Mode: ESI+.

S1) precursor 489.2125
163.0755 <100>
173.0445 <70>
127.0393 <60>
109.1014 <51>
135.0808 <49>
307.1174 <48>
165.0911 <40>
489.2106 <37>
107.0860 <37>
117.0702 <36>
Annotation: Best ion formula, uncertain: C26H33O9+. tR 5.3 min.
Peaks: 489.2106 = C26H33O9+ precursor; 307.1174 = C16H19O6+ (C10H14O3 lost); 173.0445 = C7H9O5+; 165.0911 = C10H13O2+; 163.0755 = C10H11O2+; 135.0808 = C9H11O+; 127.0393 = C6H7O3+; 117.0702 = C9H9+; 109.1014 = C8H13+; 107.0860 = C8H11+

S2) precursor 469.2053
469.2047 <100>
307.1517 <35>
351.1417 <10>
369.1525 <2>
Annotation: Best ion formula, uncertain: C21H34NaO10+. tR 5.4 min.
Peaks: 469.2047 = C21H34NaO10+ precursor; 369.1525 = C16H26NaO8+ (C5H8O2 lost); 351.1417 = C16H24NaO7+ (C5H10O3 lost); 307.1517 = C15H24NaO5+ (C6H10O5 lost)

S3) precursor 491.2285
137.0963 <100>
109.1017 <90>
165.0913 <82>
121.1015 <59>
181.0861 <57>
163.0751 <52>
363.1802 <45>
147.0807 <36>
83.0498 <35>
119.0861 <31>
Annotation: Best ion formula, uncertain: C26H35O9+. tR 5.4 min.
Peaks: 363.1802 = C20H27O6+ (C6H8O3 lost); 181.0861 = C10H13O3+; 165.0913 = C10H13O2+; 163.0751 = C10H11O2+; 147.0807 = C10H11O+; 137.0963 = C9H13O+; 121.1015 = C9H13+; 119.0861 = C9H11+; 109.1017 = C8H13+; 83.0498 = C5H7O+

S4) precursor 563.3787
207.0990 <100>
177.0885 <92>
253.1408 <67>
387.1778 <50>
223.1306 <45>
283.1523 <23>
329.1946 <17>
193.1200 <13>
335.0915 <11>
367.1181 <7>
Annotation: Tentative formulas, best first: C27H56NaO10+, score 0.17. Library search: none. tR 5.4 min.

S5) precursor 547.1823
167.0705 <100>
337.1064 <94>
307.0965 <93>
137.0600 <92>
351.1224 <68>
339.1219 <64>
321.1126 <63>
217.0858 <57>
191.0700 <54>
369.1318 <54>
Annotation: Ion C27H31O12+, likely [M+H]+ of C27H30O12; structure open. tR 5.4 min.
Peaks: 369.1318 = C21H21O6+ (C6H10O6 lost); 351.1224 = C21H19O5+ (C6H12O7 lost); 339.1219 = C20H19O5+; 337.1064 = C20H17O5+; 321.1126 = C20H17O4+; 307.0965 = C19H15O4+; 217.0858 = C13H13O3+; 191.0700 = C11H11O3+; 167.0705 = C9H11O3+; 137.0600 = C8H9O2+

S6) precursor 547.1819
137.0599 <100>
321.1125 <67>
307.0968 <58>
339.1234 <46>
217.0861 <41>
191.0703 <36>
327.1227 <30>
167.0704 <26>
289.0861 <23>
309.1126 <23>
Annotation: Ion C27H31O12+, likely [M+H]+ of C27H30O12; structure open. tR 5.5 min.
Peaks: 339.1234 = C20H19O5+; 327.1227 = C19H19O5+; 321.1125 = C20H17O4+; 309.1126 = C19H17O4+; 307.0968 = C19H15O4+; 289.0861 = C19H13O3+; 217.0861 = C13H13O3+; 191.0703 = C11H11O3+; 167.0704 = C9H11O3+; 137.0599 = C8H9O2+

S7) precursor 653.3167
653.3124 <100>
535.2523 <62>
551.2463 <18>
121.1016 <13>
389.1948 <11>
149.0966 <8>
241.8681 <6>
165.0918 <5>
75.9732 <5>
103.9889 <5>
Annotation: Tentative formulas, best first: C33H49O13+, score 0.76. If right, neutral C33H48O13, [M+H]+. Under C33H49O13+: main product ions: 551.2463 C28H39O11+, 535.2523 C28H39O10+, 389.1948 C22H29O6+, 165.0918 C10H13O2+, 149.0966 C10H13O+, 121.1016 C9H13+. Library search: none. tR 5.5 min.

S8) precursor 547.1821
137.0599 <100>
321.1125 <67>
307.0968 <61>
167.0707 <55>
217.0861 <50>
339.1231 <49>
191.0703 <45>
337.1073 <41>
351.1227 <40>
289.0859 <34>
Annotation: Ion C27H31O12+, likely [M+H]+ of C27H30O12; structure open. tR 5.5 min.
Peaks: 351.1227 = C21H19O5+ (C6H12O7 lost); 339.1231 = C20H19O5+; 337.1073 = C20H17O5+; 321.1125 = C20H17O4+; 307.0968 = C19H15O4+; 289.0859 = C19H13O3+; 217.0861 = C13H13O3+; 191.0703 = C11H11O3+; 167.0707 = C9H11O3+; 137.0599 = C8H9O2+

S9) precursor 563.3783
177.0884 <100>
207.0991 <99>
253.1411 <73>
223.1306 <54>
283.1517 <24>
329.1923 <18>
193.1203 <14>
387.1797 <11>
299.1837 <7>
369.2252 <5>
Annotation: Tentative formulas, best first: C27H56NaO10+, score 0.21. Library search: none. tR 5.5 min.

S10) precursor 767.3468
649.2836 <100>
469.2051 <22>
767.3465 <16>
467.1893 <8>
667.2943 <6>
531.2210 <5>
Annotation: Best ion formula, uncertain: C36H56NaO16+. This ion alone may not settle the call. tR 5.5 min.
Peaks: 767.3465 = C36H56NaO16+ precursor; 531.2210 = C26H36NaO10+

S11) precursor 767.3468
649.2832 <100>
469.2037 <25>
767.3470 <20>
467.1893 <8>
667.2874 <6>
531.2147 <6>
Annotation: Best ion formula, uncertain: C36H56NaO16+. This ion alone may not settle the call. tR 5.5 min.
Peaks: 767.3470 = C36H56NaO16+ precursor; 469.2037 = C21H34NaO10+

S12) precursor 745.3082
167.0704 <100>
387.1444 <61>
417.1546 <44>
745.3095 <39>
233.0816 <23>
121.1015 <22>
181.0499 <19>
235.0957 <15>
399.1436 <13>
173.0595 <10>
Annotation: By mass alone: 121.1015 C9H13+. Tentative formulas, best first: C38H49O15+, score 0.33. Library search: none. tR 5.5 min.

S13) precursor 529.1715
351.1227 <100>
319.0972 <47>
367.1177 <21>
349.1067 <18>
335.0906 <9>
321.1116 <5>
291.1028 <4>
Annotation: Best ion formula, uncertain: C27H29O11+. This ion alone may not settle the call. tR 5.5 min.
Peaks: 367.1177 = C21H19O6+ (C6H10O5 lost); 351.1227 = C21H19O5+ (C6H10O6 lost); 349.1067 = C21H17O5+ (C6H12O6 lost); 335.0906 = C20H15O5+ (C7H14O6 lost); 321.1116 = C20H17O4+; 319.0972 = C20H15O4+; 291.1028 = C19H15O3+

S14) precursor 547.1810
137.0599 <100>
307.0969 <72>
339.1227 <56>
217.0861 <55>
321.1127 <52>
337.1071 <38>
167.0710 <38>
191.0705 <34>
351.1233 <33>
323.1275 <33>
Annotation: Ion C27H31O12+, likely [M+H]+ of C27H30O12; structure open. tR 5.5 min.
Peaks: 351.1233 = C21H19O5+ (C6H12O7 lost); 339.1227 = C20H19O5+; 337.1071 = C20H17O5+; 323.1275 = C20H19O4+; 321.1127 = C20H17O4+; 307.0969 = C19H15O4+; 217.0861 = C13H13O3+; 191.0705 = C11H11O3+; 167.0710 = C9H11O3+; 137.0599 = C8H9O2+

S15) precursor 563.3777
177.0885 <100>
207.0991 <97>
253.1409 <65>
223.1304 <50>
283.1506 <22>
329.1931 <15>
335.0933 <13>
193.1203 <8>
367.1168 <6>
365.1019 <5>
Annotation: Tentative formulas, best first: C27H56NaO10+, score 0.09. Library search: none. tR 5.6 min.

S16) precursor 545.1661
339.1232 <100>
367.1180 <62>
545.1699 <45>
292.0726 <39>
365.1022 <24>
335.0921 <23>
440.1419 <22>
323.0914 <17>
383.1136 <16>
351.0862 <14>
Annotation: Best ion formula, uncertain: C27H29O12+. tR 5.6 min.
Peaks: 545.1699 = C27H29O12+ precursor; 383.1136 = C21H19O7+ (C6H10O5 lost); 367.1180 = C21H19O6+ (C6H10O6 lost); 365.1022 = C21H17O6+ (C6H12O6 lost); 351.0862 = C20H15O6+ (C7H14O6 lost); 339.1232 = C20H19O5+; 335.0921 = C20H15O5+; 323.0914 = C19H15O5+; 292.0726 = C18H12O4+•

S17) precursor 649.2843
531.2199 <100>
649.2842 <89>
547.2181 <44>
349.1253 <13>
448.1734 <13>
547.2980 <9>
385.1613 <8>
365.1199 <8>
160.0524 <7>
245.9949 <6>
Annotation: Ion C31H46NaO13+, likely [M+Na]+ of C31H46O13; structure open. A better scan would help confirm this. tR 5.6 min.
Peaks: 649.2842 = C31H46NaO13+ precursor; 531.2199 = C26H36NaO10+ (C5H10O3 lost); 448.1734 = C23H28O9+•; 385.1613 = C20H26NaO6+; 365.1199 = C16H22NaO8+; 349.1253 = C16H22NaO7+

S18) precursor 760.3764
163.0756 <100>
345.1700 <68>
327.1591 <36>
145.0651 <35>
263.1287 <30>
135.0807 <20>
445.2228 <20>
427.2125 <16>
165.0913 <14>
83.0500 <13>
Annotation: By mass alone: 135.0807 C9H11O+, 83.0500 C5H7O+. No formula scored well. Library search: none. tR 5.6 min.

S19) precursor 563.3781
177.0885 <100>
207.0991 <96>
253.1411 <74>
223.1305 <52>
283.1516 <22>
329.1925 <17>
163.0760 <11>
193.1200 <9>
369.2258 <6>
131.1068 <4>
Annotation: Tentative formulas, best first: C27H56NaO10+, score 0.25. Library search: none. tR 5.6 min.

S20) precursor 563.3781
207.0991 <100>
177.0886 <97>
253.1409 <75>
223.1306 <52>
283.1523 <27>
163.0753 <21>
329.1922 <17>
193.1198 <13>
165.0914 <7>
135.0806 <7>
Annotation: By mass alone: 135.0806 C9H11O+. Tentative formulas, best first: C27H56NaO10+, score 0.10. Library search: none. tR 5.6 min.

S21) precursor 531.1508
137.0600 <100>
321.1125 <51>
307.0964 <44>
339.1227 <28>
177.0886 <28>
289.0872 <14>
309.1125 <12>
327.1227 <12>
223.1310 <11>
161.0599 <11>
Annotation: Ion C26H27O12+, likely [M+H]+ of C26H26O12; structure open. Class: Flavonoids. A better scan would help confirm this. tR 5.6 min.
Peaks: 339.1227 = C20H19O5+ (C6H8O7 lost); 327.1227 = C19H19O5+; 321.1125 = C20H17O4+; 309.1125 = C19H17O4+; 307.0964 = C19H15O4+; 289.0872 = C19H13O3+; 161.0599 = C10H9O2+; 137.0600 = C8H9O2+

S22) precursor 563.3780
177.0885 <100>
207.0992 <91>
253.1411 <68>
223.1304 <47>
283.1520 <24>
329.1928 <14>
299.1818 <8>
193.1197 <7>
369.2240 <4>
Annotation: Tentative formulas, best first: C27H56NaO10+, score 0.12. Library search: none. tR 5.7 min.

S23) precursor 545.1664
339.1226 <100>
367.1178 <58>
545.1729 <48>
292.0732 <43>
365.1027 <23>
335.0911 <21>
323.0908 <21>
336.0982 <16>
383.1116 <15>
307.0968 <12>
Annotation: Best ion formula, uncertain: C27H29O12+. tR 5.7 min.
Peaks: 383.1116 = C21H19O7+ (C6H10O5 lost); 367.1178 = C21H19O6+ (C6H10O6 lost); 365.1027 = C21H17O6+ (C6H12O6 lost); 339.1226 = C20H19O5+; 336.0982 = C20H16O5+•; 335.0911 = C20H15O5+; 323.0908 = C19H15O5+; 307.0968 = C19H15O4+; 292.0732 = C18H12O4+•

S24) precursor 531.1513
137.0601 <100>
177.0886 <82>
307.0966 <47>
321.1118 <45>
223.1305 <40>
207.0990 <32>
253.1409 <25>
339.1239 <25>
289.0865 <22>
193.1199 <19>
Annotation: Ion C26H27O12+, likely [M+H]+ of C26H26O12; structure open. Class: Flavonoids. A better scan would help confirm this. tR 5.7 min.
Peaks: 339.1239 = C20H19O5+ (C6H8O7 lost); 321.1118 = C20H17O4+; 307.0966 = C19H15O4+; 289.0865 = C19H13O3+; 137.0601 = C8H9O2+

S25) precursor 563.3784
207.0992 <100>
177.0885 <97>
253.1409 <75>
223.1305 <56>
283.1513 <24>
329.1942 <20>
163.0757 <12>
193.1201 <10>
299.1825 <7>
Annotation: Tentative formulas, best first: C27H56NaO10+, score 0.10. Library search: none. tR 5.7 min.

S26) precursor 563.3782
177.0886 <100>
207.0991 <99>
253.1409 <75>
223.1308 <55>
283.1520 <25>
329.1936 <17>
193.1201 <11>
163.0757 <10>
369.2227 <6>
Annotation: Tentative formulas, best first: C27H56NaO10+, score 0.11. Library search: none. tR 5.7 min.

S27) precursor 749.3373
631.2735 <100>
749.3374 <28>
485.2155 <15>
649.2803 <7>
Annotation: Tentative formulas, best first: C36H54NaO15+, score 0.08. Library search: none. tR 5.7 min.

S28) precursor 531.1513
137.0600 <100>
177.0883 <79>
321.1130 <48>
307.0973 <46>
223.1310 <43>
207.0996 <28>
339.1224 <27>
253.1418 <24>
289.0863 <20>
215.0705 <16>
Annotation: Ion C26H27O12+, likely [M+H]+ of C26H26O12; structure open. A better scan would help confirm this. tR 5.7 min.
Peaks: 339.1224 = C20H19O5+ (C6H8O7 lost); 321.1130 = C20H17O4+; 307.0973 = C19H15O4+; 289.0863 = C19H13O3+; 215.0705 = C13H11O3+; 137.0600 = C8H9O2+

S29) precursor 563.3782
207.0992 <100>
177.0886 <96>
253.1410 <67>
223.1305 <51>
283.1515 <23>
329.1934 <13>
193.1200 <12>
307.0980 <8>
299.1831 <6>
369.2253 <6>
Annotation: Tentative formulas, best first: C27H56NaO10+, score 0.15. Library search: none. tR 5.7 min.

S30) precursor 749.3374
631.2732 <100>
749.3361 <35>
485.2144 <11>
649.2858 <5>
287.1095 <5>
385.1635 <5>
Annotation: Tentative formulas, best first: C36H54NaO15+, score 0.14. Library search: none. tR 5.7 min.

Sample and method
Species: Penstemon hirsutus
Mass spectrometer: Orbitrap Fusion
Study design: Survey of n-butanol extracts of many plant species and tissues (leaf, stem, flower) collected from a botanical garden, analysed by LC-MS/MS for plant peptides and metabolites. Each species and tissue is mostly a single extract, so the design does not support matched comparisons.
Setting: botanical garden, adult live plants
Material: stem
Study: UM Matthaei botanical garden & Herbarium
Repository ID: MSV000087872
